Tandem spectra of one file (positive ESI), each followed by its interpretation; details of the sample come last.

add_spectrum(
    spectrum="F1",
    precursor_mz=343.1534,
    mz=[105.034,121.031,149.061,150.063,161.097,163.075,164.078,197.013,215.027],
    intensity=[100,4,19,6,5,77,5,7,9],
    ion=["C7H5O+","","C9H9O2+ (C11H14O3 lost)","","C11H13O+ (C9H10O4 lost)","C10H11O2+ (C10H12O3 lost)","","",""]
)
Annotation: Tentatively Di(propylene glycol) dibenzoate, CC(COCC(C)OC(=O)c1ccccc1)OC(=O)c1ccccc1 (C20H22O5, [M+H]+). (p = 0.59). Retention 5.1 min.
Ranked candidates for C20H22O5 [M+H]+: Di(propylene glycol) dibenzoate, CC(COCC(C)OC(=O)c1ccccc1)OC(=O)c1ccccc1 0.59; 2-(2-benzoyloxypropoxy)propyl benzoate, CC(COC(=O)c1ccccc1)OCC(C)OC(=O)c1ccccc1 0.11; 3-(3-benzoyloxypropoxy)propyl benzoate, O=C(OCCCOCCCOC(=O)c1ccccc1)c1ccccc1 0.10; 2-(1-benzoyloxypropan-2-yloxy)propyl benzoate, CC(COC(=O)c1ccccc1)OC(C)COC(=O)c1ccccc1 0.09; other 0.11

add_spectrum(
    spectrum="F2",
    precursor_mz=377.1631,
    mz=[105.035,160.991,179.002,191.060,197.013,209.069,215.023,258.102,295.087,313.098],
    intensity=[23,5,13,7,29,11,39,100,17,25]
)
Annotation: Ranked ion formulas (unconfirmed): C18H25N4O3S+ (98% of fragment height). Retention 4.6 min.

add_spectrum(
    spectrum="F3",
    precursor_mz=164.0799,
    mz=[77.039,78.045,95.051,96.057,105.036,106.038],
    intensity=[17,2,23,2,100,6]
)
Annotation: Ion formula C10H11O2+; adduct and structure open. What was isolated is the M+1 isotope of that ion. Retention 4.4 min.

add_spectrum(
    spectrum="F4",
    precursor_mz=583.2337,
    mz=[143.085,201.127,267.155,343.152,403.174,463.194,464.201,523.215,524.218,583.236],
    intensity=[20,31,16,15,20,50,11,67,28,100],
    ion=["C11H11+","","C13H24NaO4+","C18H24NaO5+","C20H28NaO7+ (C6H12O6 lost)","","","C24H36NaO11+ (C2H4O2 lost)","","C26H40NaO13+ precursor"]
)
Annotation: Tentative composition C26H40NaO13+. (p = 0.58). Retention 5.0 min.

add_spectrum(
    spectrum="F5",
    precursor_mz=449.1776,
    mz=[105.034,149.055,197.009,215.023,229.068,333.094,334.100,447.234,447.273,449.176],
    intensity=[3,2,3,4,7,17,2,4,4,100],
    ion=["C7H5O+","","C8H5O6+","","","C15H18NaO7+ (C6H12O2 lost)","","","","C21H30NaO9+ precursor"]
)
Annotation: Tentative composition C21H30NaO9+. (p = 0.73). Retention 5.1 min.

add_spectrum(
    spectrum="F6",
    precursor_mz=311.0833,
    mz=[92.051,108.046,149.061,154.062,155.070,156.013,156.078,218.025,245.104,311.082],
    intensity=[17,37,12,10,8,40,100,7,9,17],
    ion=["C6H6N+ (*c1ccc(N)cc1)","C6H6NO+","C9H9O2+ (C3H6N4O2S lost)","C6H8N3O2+ (*Nc1cc(OC)nc(OC)n1)","C8H11O3+ (C4H4N4OS lost)","C6H6NO2S+ (*S(=O)(=O)c1ccc(N)cc1)","C6H10N3O2+ (*Nc1cc(OC)nc(OC)n1)","","C12H13N4O2+ (H2O2S lost)","C12H15N4O4S+ precursor"]
)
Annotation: [M+H]+ of C12H14N4O4S, probably Sulfadimethoxine, COc1cc(NS(=O)(=O)c2ccc(N)cc2)nc(OC)n1. (p = 0.78). Retention 3.9 min.
Ranked candidates for C12H14N4O4S [M+H]+: Sulfadimethoxine, COc1cc(NS(=O)(=O)c2ccc(N)cc2)nc(OC)n1 0.78; sulphamoprine, COc1cc(OC)nc(NS(=O)(=O)c2ccc(N)cc2)n1 0.09; Sulfadoxine, COc1ncnc(NS(=O)(=O)c2ccc(N)cc2)c1OC 0.05; other 0.08

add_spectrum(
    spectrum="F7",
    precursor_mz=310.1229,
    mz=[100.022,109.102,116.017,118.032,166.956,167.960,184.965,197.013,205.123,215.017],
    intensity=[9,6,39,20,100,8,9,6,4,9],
    ion=["C4H6NS+","C8H13+","C4H6NOS+ (C8H19O3P lost)","C4H8NOS+ (C8H17O3P lost)","C3H4O4PS+ (C9H21N lost)","","","","",""]
)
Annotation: Tentative composition C12H25NO4PS+. (p = 0.67). Retention 5.0 min.
Ranked candidates for C12H24NO4PS [M+H]+: CCCCOP(=O)(OCCCC)SC=CC(=O)NC (in silico) 0.13; other 0.87

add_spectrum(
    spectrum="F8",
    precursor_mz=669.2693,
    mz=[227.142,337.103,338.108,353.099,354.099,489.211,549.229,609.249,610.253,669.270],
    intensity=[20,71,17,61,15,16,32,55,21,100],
    ion=["","","","","","C24H34NaO9+ (C6H12O6 lost)","","C28H42NaO13+ (C2H4O2 lost)","","C30H46NaO15+ precursor"]
)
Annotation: Tentative composition C30H46NaO15+. (p = 0.69). Retention 5.3 min.

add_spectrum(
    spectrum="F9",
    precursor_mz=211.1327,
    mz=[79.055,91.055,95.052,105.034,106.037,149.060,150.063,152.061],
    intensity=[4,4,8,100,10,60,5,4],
    ion=["C6H7+ (C6H12O3 lost)","","","C7H5O+ (C5H14O2 lost)","","C9H9O2+ (C3H10O lost)","",""]
)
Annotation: C12H19O3+; most likely C12H18O3 as [M+H]+. No structure assigned. (p = 0.84). Retention 4.9 min.

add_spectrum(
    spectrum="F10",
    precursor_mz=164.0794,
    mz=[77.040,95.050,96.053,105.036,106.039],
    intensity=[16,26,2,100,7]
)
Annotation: Ion formula C10H11O2+; adduct and structure open. What was isolated is the M+1 isotope of that ion. Retention 4.5 min.

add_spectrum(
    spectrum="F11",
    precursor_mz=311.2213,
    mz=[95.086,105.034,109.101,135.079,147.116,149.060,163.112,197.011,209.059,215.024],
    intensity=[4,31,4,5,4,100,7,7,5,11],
    ion=["C7H11+","C7H5O+","","C9H11O+ (C9H20O3 lost)","C11H15+ (C7H16O4 lost)","C9H9O2+ (C9H22O2 lost)","C11H15O+ (C7H16O3 lost)","","",""]
)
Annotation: Ion formula C18H31O4+; adduct and structure open. A better scan would help confirm this. (p = 0.92). Retention 4.9 min.

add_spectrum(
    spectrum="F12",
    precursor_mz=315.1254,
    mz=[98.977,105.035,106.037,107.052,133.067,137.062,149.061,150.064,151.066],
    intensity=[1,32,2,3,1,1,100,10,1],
    ion=["","C7H5O+","","","","","C9H9O2+ (C9H10O3 lost)","",""]
)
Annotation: [M+H]+ of C18H18O5; probably Diethylene glycol dibenzoate, O=C(OCCOCCOC(=O)c1ccccc1)c1ccccc1 or a near isomer. (p = 0.89). Retention 4.1 min.
Ranked candidates for C18H18O5 [M+H]+: Diethylene glycol dibenzoate, O=C(OCCOCCOC(=O)c1ccccc1)c1ccccc1 0.48; other 0.52

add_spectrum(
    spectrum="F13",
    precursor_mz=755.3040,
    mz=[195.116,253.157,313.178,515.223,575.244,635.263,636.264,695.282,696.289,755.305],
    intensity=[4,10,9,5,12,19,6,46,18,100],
    ion=["","","","C26H36NaO9+","C28H40NaO11+ (C6H12O6 lost)","","","C32H48NaO15+ (C2H4O2 lost)","","C34H52NaO17+ precursor"]
)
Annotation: Tentative composition C34H52NaO17+. (p = 0.67). Retention 5.5 min.

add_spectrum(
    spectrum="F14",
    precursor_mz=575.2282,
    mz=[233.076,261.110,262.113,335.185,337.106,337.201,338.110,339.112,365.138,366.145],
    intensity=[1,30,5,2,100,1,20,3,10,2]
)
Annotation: Tentative composition C31H36NaO9+. (p = 0.60). Retention 4.5 min.

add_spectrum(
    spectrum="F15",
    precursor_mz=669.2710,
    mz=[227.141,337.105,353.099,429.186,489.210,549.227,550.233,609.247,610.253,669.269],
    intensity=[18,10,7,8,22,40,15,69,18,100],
    ion=["","","","C22H30NaO7+","C24H34NaO9+ (C6H12O6 lost)","C26H38NaO11+ (C4H8O4 lost)","","C28H42NaO13+ (C2H4O2 lost)","","C30H46NaO15+ precursor"]
)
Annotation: C30H46NaO15+; most likely C30H46O15 as [M+Na]+. No structure assigned. A better scan would help confirm this. (p = 0.70). Retention 5.4 min.

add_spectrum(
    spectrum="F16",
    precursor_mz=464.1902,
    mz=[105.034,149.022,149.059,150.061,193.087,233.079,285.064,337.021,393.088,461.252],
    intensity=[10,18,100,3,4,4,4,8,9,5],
    ion=["C7H5O+","C8H5O3+","C9H9O2+","","C11H13O3+","C13H13O4+","","","",""]
)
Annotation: C23H30NO9+; most likely C23H26O9 as [M+NH4]+. No structure assigned. (p = 0.83). Retention 5.2 min.
Ranked candidates: O=C(OCCOCCOCCOCCOCCOc1ccc([N+](=O)[O-])cc1)c1ccccc1 as [M+H]+ 0.16; O=C(OCCOCCOCCOCCOC(=O)c1ccccc1C(=O)O)c1ccccc1 as [M+NH4]+ (in silico) 0.09; other 0.75

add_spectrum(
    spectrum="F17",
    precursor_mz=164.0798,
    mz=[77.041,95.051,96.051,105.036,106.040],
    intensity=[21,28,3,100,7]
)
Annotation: Tentative composition C10H11O2+. What was isolated is the M+1 isotope of that ion. Retention 4.4 min.

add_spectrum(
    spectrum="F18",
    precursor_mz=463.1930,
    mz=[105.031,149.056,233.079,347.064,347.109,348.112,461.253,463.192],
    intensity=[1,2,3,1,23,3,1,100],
    ion=["C5H6NaO+","C7H10NaO2+","","","C16H20NaO7+ (C6H12O2 lost)","","","C22H32NaO9+ precursor"]
)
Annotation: C22H32NaO9+; most likely C22H32O9 as [M+Na]+. No structure assigned. (p = 0.89). Retention 5.3 min.

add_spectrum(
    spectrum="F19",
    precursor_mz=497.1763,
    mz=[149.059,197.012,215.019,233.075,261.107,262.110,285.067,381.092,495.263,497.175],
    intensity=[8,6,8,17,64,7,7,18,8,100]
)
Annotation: Tentative composition C25H30NaO9+. A better scan would help confirm this. Retention 5.5 min.

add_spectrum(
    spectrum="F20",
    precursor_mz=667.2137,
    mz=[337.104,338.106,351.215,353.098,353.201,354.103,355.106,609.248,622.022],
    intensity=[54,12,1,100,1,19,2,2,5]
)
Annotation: Ranked ion formulas (unconfirmed): C27H39O19+ (89% of fragment height). Retention 5.2 min.

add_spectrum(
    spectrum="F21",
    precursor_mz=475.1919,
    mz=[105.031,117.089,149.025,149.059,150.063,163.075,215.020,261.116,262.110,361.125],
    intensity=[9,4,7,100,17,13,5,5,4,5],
    ion=["","","C8H5O3+","C9H9O2+","","C10H11O2+","C8H7O7+","C15H17O4+","","C19H21O7+ (C6H10O2 lost)"]
)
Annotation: C25H31O9+; most likely C25H30O9 as [M+H]+. No structure assigned. Another ion of the same compound would help confirm this. (p = 0.80). Retention 5.6 min.

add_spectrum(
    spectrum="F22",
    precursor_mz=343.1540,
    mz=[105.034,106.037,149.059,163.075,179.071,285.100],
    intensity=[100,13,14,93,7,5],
    ion=["C7H5O+","","C9H9O2+ (C11H14O3 lost)","C10H11O2+ (C10H12O3 lost)","C10H11O3+ (C10H12O2 lost)",""]
)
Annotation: Tentatively Di(propylene glycol) dibenzoate, CC(COCC(C)OC(=O)c1ccccc1)OC(=O)c1ccccc1 (C20H22O5, [M+H]+). (p = 0.59). Retention 5.0 min.
Ranked candidates for C20H22O5 [M+H]+: Di(propylene glycol) dibenzoate, CC(COCC(C)OC(=O)c1ccccc1)OC(=O)c1ccccc1 0.59; 2-(2-benzoyloxypropoxy)propyl benzoate, CC(COC(=O)c1ccccc1)OCC(C)OC(=O)c1ccccc1 0.11; 3-(3-benzoyloxypropoxy)propyl benzoate, O=C(OCCCOCCCOC(=O)c1ccccc1)c1ccccc1 0.10; 2-(1-benzoyloxypropan-2-yloxy)propyl benzoate, CC(COC(=O)c1ccccc1)OC(C)COC(=O)c1ccccc1 0.09; other 0.11

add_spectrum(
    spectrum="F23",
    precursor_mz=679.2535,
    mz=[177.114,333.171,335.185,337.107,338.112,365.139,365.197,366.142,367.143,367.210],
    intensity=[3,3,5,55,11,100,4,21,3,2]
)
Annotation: Ranked ion formulas (unconfirmed): C40H39O10+ (100% of fragment height). Retention 4.2 min.

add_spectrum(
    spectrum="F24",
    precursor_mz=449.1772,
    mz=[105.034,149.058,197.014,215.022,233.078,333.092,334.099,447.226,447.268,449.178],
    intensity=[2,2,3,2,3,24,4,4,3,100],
    ion=["C7H5O+","","","","C11H14NaO4+","C15H18NaO7+ (C6H12O2 lost)","","","","C21H30NaO9+ precursor"]
)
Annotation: Tentative composition C21H30NaO9+. (p = 0.73). Retention 5.0 min.

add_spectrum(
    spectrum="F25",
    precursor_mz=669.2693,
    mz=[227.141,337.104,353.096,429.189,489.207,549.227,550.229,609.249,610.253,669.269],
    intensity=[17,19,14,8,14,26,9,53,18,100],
    ion=["","","","C22H30NaO7+","C24H34NaO9+ (C6H12O6 lost)","C26H38NaO11+ (C4H8O4 lost)","","C28H42NaO13+ (C2H4O2 lost)","","C30H46NaO15+ precursor"]
)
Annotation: Tentative composition C30H46NaO15+. A better scan would help confirm this. (p = 0.70). Retention 5.3 min.

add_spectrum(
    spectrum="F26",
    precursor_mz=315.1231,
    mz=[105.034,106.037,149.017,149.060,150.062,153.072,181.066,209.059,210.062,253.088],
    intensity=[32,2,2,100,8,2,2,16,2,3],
    ion=["C7H5O+","","","C9H9O2+ (C9H10O3 lost)","","","","C14H9O2+ (C4H10O3 lost)","",""]
)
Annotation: Tentatively Diethylene glycol dibenzoate, O=C(OCCOCCOC(=O)c1ccccc1)c1ccccc1 (C18H18O5, [M+H]+). (p = 0.55). Retention 4.9 min.
Ranked candidates for C18H18O5 [M+H]+: Diethylene glycol dibenzoate, O=C(OCCOCCOC(=O)c1ccccc1)c1ccccc1 0.55; other 0.45

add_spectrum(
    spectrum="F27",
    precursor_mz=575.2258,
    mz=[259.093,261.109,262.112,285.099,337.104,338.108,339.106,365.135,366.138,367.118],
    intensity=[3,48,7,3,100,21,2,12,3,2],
    ion=["","C13H18NaO4+","","","","","","","",""]
)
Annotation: Tentative composition C31H36NaO9+. (p = 0.60). Retention 5.0 min.

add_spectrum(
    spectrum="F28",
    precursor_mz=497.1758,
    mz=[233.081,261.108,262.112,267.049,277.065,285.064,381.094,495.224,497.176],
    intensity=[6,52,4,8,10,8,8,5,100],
    ion=["","C13H18NaO4+","","","","C12H13O8+","C19H18NaO7+ (C6H12O2 lost)","","C25H30NaO9+ precursor"]
)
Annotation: C25H30NaO9+; most likely C25H30O9 as [M+Na]+. No structure assigned. A better scan would help confirm this. (p = 0.85). Retention 5.6 min.

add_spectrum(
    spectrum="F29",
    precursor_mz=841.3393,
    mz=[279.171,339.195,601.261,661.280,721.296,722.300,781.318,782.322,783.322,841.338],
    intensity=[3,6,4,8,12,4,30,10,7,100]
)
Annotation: Mass differences fit C2H4O2 to 781.318, C6H12O6 to 661.280. Retention 5.7 min.

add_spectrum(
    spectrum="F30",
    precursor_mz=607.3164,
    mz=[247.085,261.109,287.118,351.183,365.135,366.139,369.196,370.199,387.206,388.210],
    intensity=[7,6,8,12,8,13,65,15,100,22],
    ion=["","C10H17N2O6+","","","","","","","",""]
)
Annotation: Tentative composition C33H43N4O7+. A better scan would help confirm this. (p = 0.66). Retention 4.7 min.

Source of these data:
Organism or sample type: Homo sapiens
Mass spectrometer: maXis
Preparation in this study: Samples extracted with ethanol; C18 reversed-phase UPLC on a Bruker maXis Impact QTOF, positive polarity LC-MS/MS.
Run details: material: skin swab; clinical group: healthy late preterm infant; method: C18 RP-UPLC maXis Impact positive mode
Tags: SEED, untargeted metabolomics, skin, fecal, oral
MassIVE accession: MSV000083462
